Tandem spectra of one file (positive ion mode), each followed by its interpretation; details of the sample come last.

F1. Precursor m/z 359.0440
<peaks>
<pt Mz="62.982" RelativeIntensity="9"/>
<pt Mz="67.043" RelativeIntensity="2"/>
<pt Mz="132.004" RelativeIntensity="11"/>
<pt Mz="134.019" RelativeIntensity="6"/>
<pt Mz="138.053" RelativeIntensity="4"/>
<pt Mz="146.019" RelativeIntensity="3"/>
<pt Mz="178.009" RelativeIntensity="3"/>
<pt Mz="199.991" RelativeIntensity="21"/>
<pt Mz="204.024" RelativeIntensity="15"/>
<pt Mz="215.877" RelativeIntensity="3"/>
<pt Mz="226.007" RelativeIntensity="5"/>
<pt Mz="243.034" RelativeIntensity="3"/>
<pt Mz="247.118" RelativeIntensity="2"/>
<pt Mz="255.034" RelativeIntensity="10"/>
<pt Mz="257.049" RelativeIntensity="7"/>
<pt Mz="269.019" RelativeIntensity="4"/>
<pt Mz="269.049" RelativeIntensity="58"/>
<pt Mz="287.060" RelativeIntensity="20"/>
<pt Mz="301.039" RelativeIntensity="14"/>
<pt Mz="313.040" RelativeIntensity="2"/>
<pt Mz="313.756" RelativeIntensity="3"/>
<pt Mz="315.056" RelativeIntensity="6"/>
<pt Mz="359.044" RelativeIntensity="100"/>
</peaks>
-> Formula candidates: C9H12N4NaO10+ (85% of fragment height). Eluted at 0.3 min.

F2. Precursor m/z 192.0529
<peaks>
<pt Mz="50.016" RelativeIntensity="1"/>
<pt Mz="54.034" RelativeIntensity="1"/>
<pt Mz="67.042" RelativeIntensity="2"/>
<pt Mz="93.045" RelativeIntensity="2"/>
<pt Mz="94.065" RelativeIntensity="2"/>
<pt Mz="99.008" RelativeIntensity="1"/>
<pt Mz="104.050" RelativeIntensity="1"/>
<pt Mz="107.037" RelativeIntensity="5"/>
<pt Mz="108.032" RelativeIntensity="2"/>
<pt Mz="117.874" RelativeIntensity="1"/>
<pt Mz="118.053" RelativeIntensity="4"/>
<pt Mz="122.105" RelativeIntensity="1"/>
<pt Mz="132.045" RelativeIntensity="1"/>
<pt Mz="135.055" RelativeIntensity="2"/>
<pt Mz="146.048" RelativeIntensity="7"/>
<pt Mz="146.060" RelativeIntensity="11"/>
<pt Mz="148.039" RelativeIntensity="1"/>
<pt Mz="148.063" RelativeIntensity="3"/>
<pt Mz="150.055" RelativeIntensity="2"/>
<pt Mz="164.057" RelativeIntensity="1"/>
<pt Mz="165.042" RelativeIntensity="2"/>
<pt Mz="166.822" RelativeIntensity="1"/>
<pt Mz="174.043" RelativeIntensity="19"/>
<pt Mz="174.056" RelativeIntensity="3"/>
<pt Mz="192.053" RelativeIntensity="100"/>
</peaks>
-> Precursor loses H2O to 174.043, CO2 to 148.063, CH2O2 to 146.048, C2H2O3 to 118.053. Small ions: 93.045 C5H5N2+, 54.034 C3H4N+. Eluted at 0.4 min.

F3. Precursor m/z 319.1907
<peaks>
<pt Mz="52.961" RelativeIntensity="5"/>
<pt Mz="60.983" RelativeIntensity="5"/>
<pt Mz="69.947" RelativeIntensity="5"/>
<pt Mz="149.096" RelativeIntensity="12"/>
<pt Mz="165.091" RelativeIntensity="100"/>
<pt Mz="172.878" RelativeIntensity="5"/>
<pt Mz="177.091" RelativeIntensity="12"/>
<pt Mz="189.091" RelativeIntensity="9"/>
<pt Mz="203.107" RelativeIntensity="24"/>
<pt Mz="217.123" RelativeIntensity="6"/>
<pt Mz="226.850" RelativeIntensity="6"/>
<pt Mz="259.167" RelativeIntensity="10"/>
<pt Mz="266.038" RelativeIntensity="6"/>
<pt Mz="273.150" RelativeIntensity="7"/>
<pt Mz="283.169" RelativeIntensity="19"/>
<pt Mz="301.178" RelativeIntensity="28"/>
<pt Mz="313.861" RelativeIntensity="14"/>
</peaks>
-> Ion C19H27O4+, likely [M+H]+ of C19H26O4; structure open. (p = 0.86). Eluted at 3.6 min.
Possible structures for C19H26O4 [M+H]+ (probability): Cc1c(C)c2c(c(C)c1O)C=CC(C)(CCCC(C)C(=O)O)O2 (in silico) (0.11); something else (0.89)

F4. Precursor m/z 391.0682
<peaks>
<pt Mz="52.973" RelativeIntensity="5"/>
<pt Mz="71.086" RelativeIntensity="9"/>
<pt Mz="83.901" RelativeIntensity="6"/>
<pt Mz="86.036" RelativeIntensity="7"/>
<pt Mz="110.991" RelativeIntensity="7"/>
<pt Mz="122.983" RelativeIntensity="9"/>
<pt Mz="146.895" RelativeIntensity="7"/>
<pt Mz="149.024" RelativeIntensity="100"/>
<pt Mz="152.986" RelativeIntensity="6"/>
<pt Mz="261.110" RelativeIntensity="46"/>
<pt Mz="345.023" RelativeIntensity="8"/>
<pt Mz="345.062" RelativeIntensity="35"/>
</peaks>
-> Precursor loses CH2O2 to 345.062. Small ions: 71.086 C5H11+. Eluted at 3.7 min.

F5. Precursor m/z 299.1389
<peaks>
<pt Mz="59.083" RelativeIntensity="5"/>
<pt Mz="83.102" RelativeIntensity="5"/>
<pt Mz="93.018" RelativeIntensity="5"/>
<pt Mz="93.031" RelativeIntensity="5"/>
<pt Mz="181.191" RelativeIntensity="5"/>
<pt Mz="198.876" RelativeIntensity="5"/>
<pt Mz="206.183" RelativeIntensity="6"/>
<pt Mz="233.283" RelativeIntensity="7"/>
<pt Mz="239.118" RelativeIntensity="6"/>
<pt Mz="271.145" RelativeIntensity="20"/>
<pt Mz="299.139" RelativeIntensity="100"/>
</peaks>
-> Precursor loses CO to 271.145, C2H4O2 to 239.118. Eluted at 4.0 min.

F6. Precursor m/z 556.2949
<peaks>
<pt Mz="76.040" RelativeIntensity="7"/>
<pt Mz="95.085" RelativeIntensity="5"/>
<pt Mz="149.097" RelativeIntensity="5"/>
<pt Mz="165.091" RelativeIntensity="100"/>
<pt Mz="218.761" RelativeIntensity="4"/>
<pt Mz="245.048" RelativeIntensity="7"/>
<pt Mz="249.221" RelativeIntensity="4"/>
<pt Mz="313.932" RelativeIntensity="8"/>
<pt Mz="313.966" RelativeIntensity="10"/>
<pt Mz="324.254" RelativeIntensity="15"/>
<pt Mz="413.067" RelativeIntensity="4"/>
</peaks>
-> Ion C28H46NO8S+, likely [M+H]+ of C28H45NO8S; structure open. (p = 0.70). Eluted at 4.8 min.

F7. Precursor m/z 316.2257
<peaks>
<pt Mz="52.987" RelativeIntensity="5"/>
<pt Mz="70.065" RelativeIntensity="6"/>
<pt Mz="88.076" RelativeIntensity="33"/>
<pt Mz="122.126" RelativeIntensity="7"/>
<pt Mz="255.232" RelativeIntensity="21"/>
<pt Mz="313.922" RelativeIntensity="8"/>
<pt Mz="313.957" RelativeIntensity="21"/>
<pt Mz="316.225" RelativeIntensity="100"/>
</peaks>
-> Small ions: 88.076 C4H10NO+, 70.065 C4H8N+. Commonly read as 70.065 (proline immonium), though other structures fit. Eluted at 4.9 min.

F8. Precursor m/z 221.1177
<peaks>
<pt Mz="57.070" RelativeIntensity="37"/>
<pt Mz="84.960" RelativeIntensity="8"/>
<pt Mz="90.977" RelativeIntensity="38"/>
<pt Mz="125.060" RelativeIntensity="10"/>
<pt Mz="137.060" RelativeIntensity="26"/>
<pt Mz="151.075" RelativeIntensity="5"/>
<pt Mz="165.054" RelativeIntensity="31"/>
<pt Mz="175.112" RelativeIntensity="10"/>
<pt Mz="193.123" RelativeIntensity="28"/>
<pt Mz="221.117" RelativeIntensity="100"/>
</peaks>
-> The ion is C13H17O3+. (p = 0.99). Eluted at 5.0 min.

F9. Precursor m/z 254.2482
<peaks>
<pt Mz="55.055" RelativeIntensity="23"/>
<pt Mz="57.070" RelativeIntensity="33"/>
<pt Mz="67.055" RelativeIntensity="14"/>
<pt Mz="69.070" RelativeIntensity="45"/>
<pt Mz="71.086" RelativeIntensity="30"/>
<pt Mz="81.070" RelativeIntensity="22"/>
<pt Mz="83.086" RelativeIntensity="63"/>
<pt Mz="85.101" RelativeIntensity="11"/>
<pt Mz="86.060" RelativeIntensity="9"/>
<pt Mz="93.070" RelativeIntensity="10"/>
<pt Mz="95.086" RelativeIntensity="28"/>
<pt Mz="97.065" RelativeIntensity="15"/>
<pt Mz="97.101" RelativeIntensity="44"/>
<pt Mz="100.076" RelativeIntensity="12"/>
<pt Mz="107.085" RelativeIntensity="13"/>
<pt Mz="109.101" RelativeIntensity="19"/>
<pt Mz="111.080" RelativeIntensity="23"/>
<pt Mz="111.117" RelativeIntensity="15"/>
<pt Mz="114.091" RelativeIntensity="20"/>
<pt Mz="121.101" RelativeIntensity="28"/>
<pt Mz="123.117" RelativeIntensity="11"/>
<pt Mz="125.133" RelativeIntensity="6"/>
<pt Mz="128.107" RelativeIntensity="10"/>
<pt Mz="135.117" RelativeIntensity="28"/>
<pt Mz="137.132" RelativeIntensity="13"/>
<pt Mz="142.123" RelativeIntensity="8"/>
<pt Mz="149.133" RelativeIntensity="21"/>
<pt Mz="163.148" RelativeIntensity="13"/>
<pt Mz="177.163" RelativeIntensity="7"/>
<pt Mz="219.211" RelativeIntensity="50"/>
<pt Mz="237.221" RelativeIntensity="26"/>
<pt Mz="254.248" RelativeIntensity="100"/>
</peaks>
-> Ion C16H32NO+, likely [M+H]+ of C16H31NO; structure open. Likely class: Fatty Acyls. (p = 0.75). Eluted at 5.7 min.

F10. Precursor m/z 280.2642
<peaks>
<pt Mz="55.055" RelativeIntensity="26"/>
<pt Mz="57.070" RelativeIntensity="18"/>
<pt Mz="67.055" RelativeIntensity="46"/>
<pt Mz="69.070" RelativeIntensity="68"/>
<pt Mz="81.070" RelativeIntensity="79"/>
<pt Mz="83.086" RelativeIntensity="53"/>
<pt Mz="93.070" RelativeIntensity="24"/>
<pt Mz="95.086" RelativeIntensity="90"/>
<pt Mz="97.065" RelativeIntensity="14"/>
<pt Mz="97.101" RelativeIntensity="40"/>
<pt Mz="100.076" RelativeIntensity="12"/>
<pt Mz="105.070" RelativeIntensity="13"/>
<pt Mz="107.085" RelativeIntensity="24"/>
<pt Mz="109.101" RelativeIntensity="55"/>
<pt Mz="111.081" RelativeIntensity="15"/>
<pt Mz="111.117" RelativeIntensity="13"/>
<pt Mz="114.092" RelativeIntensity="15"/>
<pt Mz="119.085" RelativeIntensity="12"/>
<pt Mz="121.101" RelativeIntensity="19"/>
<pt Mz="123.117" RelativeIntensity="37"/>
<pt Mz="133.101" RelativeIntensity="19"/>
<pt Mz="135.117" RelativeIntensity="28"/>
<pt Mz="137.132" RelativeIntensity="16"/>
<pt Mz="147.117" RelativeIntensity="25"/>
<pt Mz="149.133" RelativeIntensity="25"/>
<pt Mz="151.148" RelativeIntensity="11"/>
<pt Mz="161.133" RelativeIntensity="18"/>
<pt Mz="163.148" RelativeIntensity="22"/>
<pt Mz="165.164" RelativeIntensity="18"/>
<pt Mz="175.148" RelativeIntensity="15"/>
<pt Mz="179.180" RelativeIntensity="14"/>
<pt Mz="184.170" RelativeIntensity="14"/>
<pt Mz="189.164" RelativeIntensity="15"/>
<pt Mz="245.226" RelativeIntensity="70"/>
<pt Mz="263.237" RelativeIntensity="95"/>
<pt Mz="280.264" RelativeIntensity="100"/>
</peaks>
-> A weak lead: FA 18:2 amide, C18H33NO, [M+H]+. (p = 0.66). Eluted at 5.9 min.

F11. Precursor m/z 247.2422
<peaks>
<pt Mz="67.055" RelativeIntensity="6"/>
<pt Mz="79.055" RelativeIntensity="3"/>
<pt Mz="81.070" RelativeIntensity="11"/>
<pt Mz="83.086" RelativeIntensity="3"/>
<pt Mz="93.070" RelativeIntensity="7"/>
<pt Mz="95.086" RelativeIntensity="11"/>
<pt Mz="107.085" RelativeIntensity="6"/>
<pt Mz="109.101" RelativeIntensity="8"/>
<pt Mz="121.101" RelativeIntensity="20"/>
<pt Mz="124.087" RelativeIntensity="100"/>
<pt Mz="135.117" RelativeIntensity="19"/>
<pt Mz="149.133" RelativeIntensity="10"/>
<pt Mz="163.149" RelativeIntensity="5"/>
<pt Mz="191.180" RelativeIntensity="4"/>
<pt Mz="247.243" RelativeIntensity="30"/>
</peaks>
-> The ion is C18H31+. Eluted at 6.3 min.

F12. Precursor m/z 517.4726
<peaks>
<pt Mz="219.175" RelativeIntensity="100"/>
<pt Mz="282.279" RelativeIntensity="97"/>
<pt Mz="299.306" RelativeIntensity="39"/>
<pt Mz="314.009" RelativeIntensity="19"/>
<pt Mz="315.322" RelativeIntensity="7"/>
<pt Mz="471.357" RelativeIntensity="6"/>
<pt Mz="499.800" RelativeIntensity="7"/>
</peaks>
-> Formula candidates: C33H61N2O2+ (68% of fragment height). Eluted at 6.3 min.

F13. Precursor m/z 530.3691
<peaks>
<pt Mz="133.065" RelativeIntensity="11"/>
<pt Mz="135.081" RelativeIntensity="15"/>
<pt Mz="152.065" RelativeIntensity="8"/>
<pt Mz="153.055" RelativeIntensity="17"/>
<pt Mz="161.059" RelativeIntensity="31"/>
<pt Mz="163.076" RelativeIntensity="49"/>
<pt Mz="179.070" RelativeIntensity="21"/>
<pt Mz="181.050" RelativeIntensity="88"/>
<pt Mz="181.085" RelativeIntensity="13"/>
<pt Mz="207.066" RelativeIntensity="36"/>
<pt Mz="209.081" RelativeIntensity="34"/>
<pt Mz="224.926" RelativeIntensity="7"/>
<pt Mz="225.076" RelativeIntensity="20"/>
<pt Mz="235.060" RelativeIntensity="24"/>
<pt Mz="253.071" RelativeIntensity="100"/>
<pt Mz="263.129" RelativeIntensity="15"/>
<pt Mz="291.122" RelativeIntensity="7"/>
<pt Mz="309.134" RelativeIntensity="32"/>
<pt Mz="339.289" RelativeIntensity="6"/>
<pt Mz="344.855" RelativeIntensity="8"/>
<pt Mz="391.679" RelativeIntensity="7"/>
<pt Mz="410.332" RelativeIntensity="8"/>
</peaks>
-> Ion C28H52NO8+, likely [M+NH4]+ of C28H48O8; structure open. (p = 0.87). Eluted at 6.7 min.

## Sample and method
Organism: Homo sapiens
MS platform: Q Exactive
Run details: material: plasma; clinical group: osteoarthritis
Dataset: 05122022 Osteoarthritis plasma
Keywords: plasma, arthritis
MassIVE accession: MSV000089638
